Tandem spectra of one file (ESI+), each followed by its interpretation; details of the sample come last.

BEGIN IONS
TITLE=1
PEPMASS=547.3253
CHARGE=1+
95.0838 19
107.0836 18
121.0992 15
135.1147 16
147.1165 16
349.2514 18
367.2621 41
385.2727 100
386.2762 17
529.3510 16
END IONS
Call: Tentative composition C31H47O8+. A better scan would help confirm this. Confidence 0.70. RT 296 s.
Annotated peaks: 147.1165 C11H15+; 349.2514 C25H33O+; 367.2621 C25H35O2+; 385.2727 C25H37O3+

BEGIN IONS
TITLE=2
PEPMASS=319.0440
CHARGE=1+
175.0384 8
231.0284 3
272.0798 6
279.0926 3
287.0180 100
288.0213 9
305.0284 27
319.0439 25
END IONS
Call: Tentatively Lateropyrone, COC(=O)c1oc(=O)c2c(O)c3c(=O)cc(C)oc3cc2c1O or a related isomer (C15H10O8, [M+H]+). Confidence 0.66. RT 300 s.
Ranked candidates for C15H10O8 [M+H]+: Lateropyrone, COC(=O)c1oc(=O)c2c(O)c3c(=O)cc(C)oc3cc2c1O (0.43); COC(=O)c1c(C)c2c(=O)cc(O)c3c(O)oc(O)c(c1=O)c32 (0.15); other (0.42)
Annotated peaks: 175.0384 C10H7O3+; 305.0284 C14H9O8+ (loss of CH2); 319.0439 precursor

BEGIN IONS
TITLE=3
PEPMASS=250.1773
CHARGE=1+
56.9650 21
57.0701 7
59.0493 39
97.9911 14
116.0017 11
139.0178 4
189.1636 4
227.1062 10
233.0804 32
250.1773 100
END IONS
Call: The ion is C13H25NNaO2+. Another ion of the same compound would help confirm this. RT 292 s.

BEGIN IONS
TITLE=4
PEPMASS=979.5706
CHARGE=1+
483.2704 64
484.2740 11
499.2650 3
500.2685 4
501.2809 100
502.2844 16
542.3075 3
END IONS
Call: C54H84NaO14+; most likely C27H42O7 as [2M+Na]+. No structure assigned. Class: Steroids and steroid derivatives. Another ion of the same compound would help confirm this. Confidence 0.83. RT 291 s.
Annotated peaks: 483.2704 C27H40NaO6+; 501.2809 C27H42NaO7+

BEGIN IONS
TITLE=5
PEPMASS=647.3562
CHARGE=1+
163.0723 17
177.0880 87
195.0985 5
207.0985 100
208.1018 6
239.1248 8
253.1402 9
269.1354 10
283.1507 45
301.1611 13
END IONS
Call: Tentative composition C24H47N12O9+. Confidence 0.54. RT 298 s.
Ranked candidates for C24H46N12O9 [M+H]+: COCN(COC)c1nc(NCOCNc2nc(N(COC)COC)nc(N(COC)COC)n2)nc(N(COC)COC)n1 (0.33); other (0.67)
Annotated peaks: 163.0723 C6H7N6+; 177.0880 C7H9N6+; 195.0985 C7H11N6O+; 207.0985 C8H11N6O+; 239.1248 C9H15N6O2+; 253.1402 C10H17N6O2+; 269.1354 C10H17N6O3+; 283.1507 C11H19N6O3+; 301.1611 C11H21N6O4+

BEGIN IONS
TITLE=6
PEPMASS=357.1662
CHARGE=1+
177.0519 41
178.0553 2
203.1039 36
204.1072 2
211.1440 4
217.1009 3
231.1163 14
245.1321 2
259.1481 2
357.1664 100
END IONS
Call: C19H26NaO5+; most likely C19H26O5 as [M+Na]+. No structure assigned. Confidence 0.88. RT 288 s.
Annotated peaks: 177.0519 C8H10NaO3+; 203.1039 C11H16NaO2+; 217.1009 C17H13+; 231.1163 C18H15+; 357.1664 precursor

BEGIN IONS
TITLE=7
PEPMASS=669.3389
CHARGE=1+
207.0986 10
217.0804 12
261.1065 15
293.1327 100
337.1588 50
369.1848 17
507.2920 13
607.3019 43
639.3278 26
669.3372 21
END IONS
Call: Tentative composition C24H46N12NaO9+. Confidence 0.68. RT 290 s.
Ranked candidates for C24H46N12O9 [M+Na]+: COCN(COC)c1nc(NCOCNc2nc(N(COC)COC)nc(N(COC)COC)n2)nc(N(COC)COC)n1 (0.18); other (0.82)
Annotated peaks: 217.0804 C7H10N6NaO+; 261.1065 C9H14N6NaO2+; 607.3019 C22H40N12NaO7+ (loss of C2H6O2); 639.3278 C23H44N12NaO8+ (loss of CH2O); 669.3372 precursor

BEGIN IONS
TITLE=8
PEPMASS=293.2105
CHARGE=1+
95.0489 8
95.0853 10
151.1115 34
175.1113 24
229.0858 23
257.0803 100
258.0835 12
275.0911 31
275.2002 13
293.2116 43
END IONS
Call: The ion is C18H29O3+. Some main peaks are unassigned, so the spectrum may be mixed. RT 297 s.

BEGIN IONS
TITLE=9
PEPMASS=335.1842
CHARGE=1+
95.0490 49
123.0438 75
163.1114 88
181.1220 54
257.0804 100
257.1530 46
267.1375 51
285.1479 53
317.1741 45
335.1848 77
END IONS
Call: C19H27O5+; most likely C19H26O5 as [M+H]+. No structure assigned. Confidence 0.94. RT 288 s.
Ranked candidates for C19H26O5 [M+H]+: Methyl nortricycloalternarate, COC(=O)CCC(C)C1=CCC2(C)OC3=C(CC12)C(=O)CCC3O (0.06); COC1CCC(=O)C2=C1OC1(C)CC=C(C(C)CCC(=O)O)C1C2 (in silico) (0.04); other (0.90)
Annotated peaks: 95.0490 C6H7O+; 123.0438 C7H7O2+; 163.1114 C11H15O+; 181.1220 C11H17O2+; 257.1530 C17H21O2+ (loss of C2H6O3); 267.1375 C18H19O2+ (loss of CH8O3); 285.1479 C18H21O3+ (loss of CH6O2); 317.1741 C19H25O4+ (loss of H2O); 335.1848 precursor

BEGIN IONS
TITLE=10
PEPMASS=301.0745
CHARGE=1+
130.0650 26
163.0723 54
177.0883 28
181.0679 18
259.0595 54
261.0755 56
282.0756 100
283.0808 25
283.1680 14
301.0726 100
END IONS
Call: Fragments with one fitting formula: 130.0650 C9H8N+. RT 299 s.

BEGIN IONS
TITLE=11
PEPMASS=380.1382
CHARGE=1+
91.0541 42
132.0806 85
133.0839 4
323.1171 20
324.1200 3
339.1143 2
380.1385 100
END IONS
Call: [M+H]+ of C24H17N3O2, probably Benzomalvin B, CN1C(=O)c2ccccc2-n2c(nc3ccccc3c2=O)C1=Cc1ccccc1. Class: Pyrimidodiazepines. Confidence 0.72. RT 297 s.
Ranked candidates for C24H17N3O2 [M+H]+: Benzomalvin B, CN1C(=O)c2ccccc2-n2c(nc3ccccc3c2=O)C1=Cc1ccccc1 (0.72); other (0.28)
Annotated peaks: 91.0541 C7H7+ benzyl/tropylium; 132.0806 C9H10N+; 323.1171 C22H15N2O+ (loss of C2H3NO); 380.1385 precursor

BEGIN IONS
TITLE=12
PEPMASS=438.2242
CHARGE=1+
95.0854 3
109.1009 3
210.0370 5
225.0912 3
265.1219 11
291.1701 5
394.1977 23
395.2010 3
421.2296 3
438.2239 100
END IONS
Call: C24H33NNaO5+; most likely C24H33NO5 as [M+Na]+. No structure assigned. Confidence 0.77. RT 303 s.
Annotated peaks: 95.0854 C7H11+; 109.1009 C8H13+; 210.0370 C7H9NNaO5+; 225.0912 C15H13O2+; 265.1219 C18H17O2+; 394.1977 C22H29NNaO4+ (loss of C2H4O); 438.2239 precursor

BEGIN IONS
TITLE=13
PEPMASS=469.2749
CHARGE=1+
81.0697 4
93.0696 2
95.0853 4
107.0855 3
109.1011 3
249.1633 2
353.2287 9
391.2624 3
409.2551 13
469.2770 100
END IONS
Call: Tentative composition C23H42NaO8+. Confidence 0.56. RT 295 s.
Annotated peaks: 81.0697 C6H9+; 93.0696 C7H9+; 95.0853 C7H11+; 107.0855 C8H11+; 109.1011 C8H13+; 249.1633 C19H21+; 353.2287 C18H34NaO5+; 409.2551 C21H38NaO6+ (loss of C2H4O2); 469.2770 precursor

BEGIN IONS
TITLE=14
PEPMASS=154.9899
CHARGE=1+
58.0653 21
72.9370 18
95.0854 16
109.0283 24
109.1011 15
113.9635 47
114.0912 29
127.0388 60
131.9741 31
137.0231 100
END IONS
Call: Likely iron adduct ion: FeC4H7N2O+. A better scan would help confirm this. Confidence 0.91. RT 293 s.

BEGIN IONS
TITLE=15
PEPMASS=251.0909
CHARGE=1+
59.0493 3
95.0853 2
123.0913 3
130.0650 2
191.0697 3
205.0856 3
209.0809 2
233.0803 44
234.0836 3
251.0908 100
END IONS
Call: [M+H]+ of C13H14O5, probably Citrinin, CC1=C2C(=COC(C)C2C)C(=O)C(C(=O)O)=C1O. Confidence 0.79. RT 292 s.
Ranked candidates for C13H14O5 [M+H]+: Citrinin, CC1=C2C(=COC(C)C2C)C(=O)C(C(=O)O)=C1O (0.79); other (0.21)
Annotated peaks: 59.0493 C3H7O+; 191.0697 C11H11O3+ (loss of C2H4O2); 205.0856 C12H13O3+ (loss of CH2O2); 233.0803 C13H13O4+ (loss of H2O); 251.0908 precursor

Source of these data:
Source: Alternaria
Acquired on: Q Exactive
Preparation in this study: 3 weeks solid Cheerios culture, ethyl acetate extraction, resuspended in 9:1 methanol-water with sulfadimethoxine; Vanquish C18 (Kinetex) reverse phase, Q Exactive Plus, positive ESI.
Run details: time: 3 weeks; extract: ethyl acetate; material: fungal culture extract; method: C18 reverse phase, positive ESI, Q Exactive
Project: Chemical and Genetic Fungal Diversity
